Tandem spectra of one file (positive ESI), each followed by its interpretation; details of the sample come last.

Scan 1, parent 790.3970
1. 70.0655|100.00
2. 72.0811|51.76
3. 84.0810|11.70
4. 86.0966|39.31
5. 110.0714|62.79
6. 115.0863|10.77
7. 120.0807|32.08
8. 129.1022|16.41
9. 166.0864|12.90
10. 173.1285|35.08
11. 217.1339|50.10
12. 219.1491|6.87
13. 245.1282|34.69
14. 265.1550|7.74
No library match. Formula: undetermined. Low-mass fragments fit 120.0807 C8H10N+, 115.0863 C5H11N2O+, 86.0966 C5H12N+, 84.0810 C5H10N+, 72.0811 C4H10N+, 70.0655 C4H8N+. Retention 380 s.

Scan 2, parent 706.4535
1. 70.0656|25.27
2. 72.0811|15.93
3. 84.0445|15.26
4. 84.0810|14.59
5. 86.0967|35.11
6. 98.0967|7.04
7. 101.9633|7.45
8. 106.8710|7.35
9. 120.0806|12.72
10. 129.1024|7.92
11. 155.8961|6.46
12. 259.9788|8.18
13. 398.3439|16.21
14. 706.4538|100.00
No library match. Formula: undetermined. Low-mass fragments fit 120.0806 C8H10N+, 98.0967 C6H12N+, 86.0967 C5H12N+, 84.0810 C5H10N+, 84.0445 C4H6NO+, 72.0811 C4H10N+, 70.0656 C4H8N+. Retention 383 s.

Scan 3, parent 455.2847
1. 72.0812|11.82 C4H10N+
2. 86.0966|100.00 C5H12N+
3. 118.0863|6.22 C5H12NO2+
4. 197.1293|6.25 C10H17N2O2+
5. 231.1708|10.68 C11H23N2O3+
6. 338.2080|5.87 C17H28N3O4+ (C5H11NO2 lost)
Likely formula C22H38N4O6 ([M+H]+, ion C22H39N4O6+). Retention 395 s.

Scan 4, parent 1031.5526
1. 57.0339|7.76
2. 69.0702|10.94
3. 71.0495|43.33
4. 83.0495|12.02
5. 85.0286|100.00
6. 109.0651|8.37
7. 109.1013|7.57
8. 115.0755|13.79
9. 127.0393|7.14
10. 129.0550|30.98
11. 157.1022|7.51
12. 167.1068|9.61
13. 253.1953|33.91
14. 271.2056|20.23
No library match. Formula: undetermined. Low-mass fragments fit 157.1022 C12H13+, 109.1013 C8H13+, 85.0286 C4H5O2+, 69.0702 C5H9+, 57.0339 C3H5O+. Retention 426 s.

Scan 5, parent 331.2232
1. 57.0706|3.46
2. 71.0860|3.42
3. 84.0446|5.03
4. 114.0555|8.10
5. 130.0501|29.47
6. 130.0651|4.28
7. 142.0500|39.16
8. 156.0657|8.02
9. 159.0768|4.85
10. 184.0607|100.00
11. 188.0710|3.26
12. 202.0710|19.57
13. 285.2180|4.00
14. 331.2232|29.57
Likely formula C16H30N2O5 ([M+H]+, ion C16H31N2O5+). Retention 430 s.

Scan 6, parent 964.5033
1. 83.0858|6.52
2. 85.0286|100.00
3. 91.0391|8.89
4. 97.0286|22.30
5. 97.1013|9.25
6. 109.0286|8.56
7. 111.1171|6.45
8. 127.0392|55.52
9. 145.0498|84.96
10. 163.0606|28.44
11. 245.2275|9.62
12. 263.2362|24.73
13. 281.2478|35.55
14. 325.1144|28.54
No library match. Formula: undetermined. Low-mass fragments fit 111.1171 C8H15+, 97.1013 C7H13+, 91.0391 C3H7O3+, 85.0286 C4H5O2+, 83.0858 C6H11+. Retention 484 s.

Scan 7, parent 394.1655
1. 91.0544|25.78 C7H7+
2. 103.0391|30.71 C4H7O3+
3. 103.0544|13.31 C8H7+
4. 156.0810|14.47 C11H10N+
5. 168.0810|14.70 C12H10N+
6. 258.1279|17.93 C19H16N+ (C4H8O5 lost)
7. 288.1379|28.20 C20H18NO+ (C3H6O4 lost)
8. 292.1339|31.67 C19H18NO2+ (C4H6O3 lost)
9. 304.1335|100.00 C20H18NO2+ (C3H6O3 lost)
10. 316.1341|86.33 C21H18NO2+ (C2H6O3 lost)
11. 330.1502|25.98 C22H20NO2+ (CH2O2 + H2O lost)
12. 334.1442|62.16 C21H20NO3+ (C2H4O2 lost)
13. 358.1437|21.92 C23H20NO3+ (2 H2O lost)
14. 394.1664|51.03 C23H24NO5+ (precursor)
Likely formula C23H23NO5 ([M+H]+, ion C23H24NO5+). Retention 508 s.

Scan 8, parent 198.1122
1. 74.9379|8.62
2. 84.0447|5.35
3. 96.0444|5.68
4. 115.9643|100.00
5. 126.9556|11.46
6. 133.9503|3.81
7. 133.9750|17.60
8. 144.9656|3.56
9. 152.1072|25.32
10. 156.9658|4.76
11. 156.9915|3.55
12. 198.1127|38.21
Ion formula probably C10H16NO3+. This spectrum alone may not be enough to confirm it. Some main peaks are unassigned, so the spectrum may be mixed. Retention 516 s.

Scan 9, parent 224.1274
1. 72.9374|4.48
2. 113.9638|36.94
3. 131.9742|5.42
4. 137.9643|8.56
5. 141.9588|38.38
6. 155.9749|22.60
7. 156.9830|8.04
8. 159.9694|19.89
9. 177.9563|12.38
10. 182.1178|88.72 C10H16NO2+ (C2H2O lost)
11. 182.9619|5.70
12. 200.9727|16.67
13. 210.1127|100.00 C11H16NO3+ (CH2 lost)
14. 224.1283|54.20 C12H18NO3+ (precursor)
Ion formula probably C12H18NO3+. This spectrum alone may not be enough to confirm it. Retention 518 s.

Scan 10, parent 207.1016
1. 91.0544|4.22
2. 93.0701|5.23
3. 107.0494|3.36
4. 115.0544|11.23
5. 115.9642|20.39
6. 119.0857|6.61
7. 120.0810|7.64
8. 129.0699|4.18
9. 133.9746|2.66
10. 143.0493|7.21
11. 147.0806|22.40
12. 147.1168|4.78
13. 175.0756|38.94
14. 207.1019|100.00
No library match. Formula: undetermined. Precursor loses CH4O to 175.0756, C2H4O2 to 147.0806. Low-mass fragments fit 147.1168 C11H15+, 129.0699 C10H9+, 119.0857 C9H11+, 115.0544 C9H7+, 93.0701 C7H9+, 91.0544 C7H7+. Retention 549 s.

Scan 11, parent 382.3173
1. 58.0658|4.72
2. 59.0499|14.26 C3H7O+
3. 87.0443|7.92 C4H7O2+
4. 103.0755|100.00 C5H11O2+
5. 119.0707|3.94
6. 175.1331|3.94
7. 329.8351|4.19
8. 382.3163|37.26 C19H44NO6+ (precursor)
Ion formula probably C19H44NO6+. Retention 619 s.
Possible structures for C19H40O6 [M+NH4]+ (probability): CCCCCCCCOCCOCCOCCOCCOCCOC, p=40%; something else, p=60%

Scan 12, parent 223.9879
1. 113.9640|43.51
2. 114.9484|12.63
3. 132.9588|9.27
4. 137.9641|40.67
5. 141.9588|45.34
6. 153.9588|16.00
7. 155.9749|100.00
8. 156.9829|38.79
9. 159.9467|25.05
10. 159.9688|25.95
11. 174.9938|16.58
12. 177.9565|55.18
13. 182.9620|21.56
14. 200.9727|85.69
Reads as inorganic or metal-containing ion. Retention 642 s.

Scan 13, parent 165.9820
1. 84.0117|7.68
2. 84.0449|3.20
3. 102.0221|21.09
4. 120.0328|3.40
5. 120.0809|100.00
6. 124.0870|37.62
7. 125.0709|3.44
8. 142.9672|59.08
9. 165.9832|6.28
Probably not a sample metabolite as such: iron adduct ion, FeC5H6N2O+. Retention 642 s.

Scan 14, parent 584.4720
1. 87.0443|4.61 C4H7O2+
2. 89.0599|100.00 C4H9O2+
3. 123.1219|3.56
4. 133.0861|64.75 C6H13O3+
5. 136.0446|3.26
6. 177.1125|18.77 C8H17O4+
7. 294.2251|3.31
8. 371.2287|27.44 C16H35O9+
[M+NH4]+ of C30H62O9; a weak lead is CCCCCCCCCCCCCCOCCOCCOCCOCCOCCOCCOCCOCCO or something close to it. Likely class: Organooxygen compounds. Retention 710 s.
Possible structures for C30H62O9 [M+NH4]+ (probability): CCCCCCCCCCCCCCOCCOCCOCCOCCOCCOCCOCCOCCO, p=60%; something else, p=40%

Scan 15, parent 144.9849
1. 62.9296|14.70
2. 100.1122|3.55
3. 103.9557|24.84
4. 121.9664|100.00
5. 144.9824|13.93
Reads as inorganic or metal-containing ion. Retention 796 s.

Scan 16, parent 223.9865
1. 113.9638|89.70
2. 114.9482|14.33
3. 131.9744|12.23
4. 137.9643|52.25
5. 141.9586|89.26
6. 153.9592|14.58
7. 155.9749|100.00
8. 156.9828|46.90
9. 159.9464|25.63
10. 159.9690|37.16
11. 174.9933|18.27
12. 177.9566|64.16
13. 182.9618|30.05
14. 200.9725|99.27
Reads as inorganic or metal-containing ion. Retention 844 s.

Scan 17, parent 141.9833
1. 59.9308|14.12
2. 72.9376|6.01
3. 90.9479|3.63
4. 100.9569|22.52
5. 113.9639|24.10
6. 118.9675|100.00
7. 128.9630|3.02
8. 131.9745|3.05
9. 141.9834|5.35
Reads as inorganic or metal-containing ion. Retention 865 s.

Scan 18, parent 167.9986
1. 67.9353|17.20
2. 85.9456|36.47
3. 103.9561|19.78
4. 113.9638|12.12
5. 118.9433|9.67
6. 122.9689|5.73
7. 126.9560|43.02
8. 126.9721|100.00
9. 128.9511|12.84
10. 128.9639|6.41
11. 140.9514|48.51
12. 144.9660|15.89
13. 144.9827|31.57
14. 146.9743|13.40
Reads as inorganic or metal-containing ion. Retention 869 s.

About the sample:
MS platform: Q Exactive
Study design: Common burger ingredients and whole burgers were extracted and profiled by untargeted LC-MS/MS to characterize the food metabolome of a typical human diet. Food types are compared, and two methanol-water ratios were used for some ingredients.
This injection: extract: methanol-water 1:1; method: reverse phase C18, positive ESI, Q Exactive; material: Fries
Study: Burger ingredients common human diet
